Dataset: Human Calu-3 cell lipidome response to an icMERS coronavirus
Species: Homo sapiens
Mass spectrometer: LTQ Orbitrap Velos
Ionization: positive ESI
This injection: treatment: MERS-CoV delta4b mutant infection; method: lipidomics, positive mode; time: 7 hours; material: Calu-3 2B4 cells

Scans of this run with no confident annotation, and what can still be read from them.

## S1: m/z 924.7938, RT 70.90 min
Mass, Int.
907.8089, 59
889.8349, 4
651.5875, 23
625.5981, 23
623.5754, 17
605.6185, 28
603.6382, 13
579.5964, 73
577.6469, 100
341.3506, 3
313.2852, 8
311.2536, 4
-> Tentative composition C59H106NO6+.

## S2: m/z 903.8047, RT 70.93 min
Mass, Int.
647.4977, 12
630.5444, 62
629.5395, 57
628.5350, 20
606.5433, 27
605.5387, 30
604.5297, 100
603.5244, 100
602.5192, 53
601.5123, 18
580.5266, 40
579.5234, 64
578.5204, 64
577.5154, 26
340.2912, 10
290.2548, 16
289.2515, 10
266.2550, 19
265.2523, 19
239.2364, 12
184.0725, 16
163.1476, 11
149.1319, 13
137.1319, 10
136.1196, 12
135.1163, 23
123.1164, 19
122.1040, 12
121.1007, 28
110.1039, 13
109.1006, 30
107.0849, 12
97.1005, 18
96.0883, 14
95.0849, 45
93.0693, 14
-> The ion is C56H107N2O6+. Another ion of the same compound would help confirm this. Confidence 0.92.
Peak assignments: 93.0693 = C7H9+ | 95.0849 = C7H11+ | 97.1005 = C7H13+ | 107.0849 = C8H11+ | 109.1006 = C8H13+ | 121.1007 = C9H13+ | 123.1164 = C9H15+ | 135.1163 = C10H15+ | 137.1319 = C10H17+ | 149.1319 = C11H17+ | 163.1476 = C12H19+ | 184.0725 = C9H12O4+• | 239.2364 = C16H31O+ | 265.2523 = C18H33O+ | 289.2515 = C20H33O+ | 580.5266 = C36H70NO4+ | 601.5123 = C34H69N2O6+ | 604.5297 = C38H70NO4+ | 606.5433 = C38H72NO4+ | 630.5444 = C40H72NO4+

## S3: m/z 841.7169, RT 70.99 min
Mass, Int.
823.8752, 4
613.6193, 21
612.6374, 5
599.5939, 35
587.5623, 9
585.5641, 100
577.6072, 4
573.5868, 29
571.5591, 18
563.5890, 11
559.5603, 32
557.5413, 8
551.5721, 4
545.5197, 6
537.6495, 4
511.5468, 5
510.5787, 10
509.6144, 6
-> The ion is C52H98NaO6+. A better scan would help confirm this.
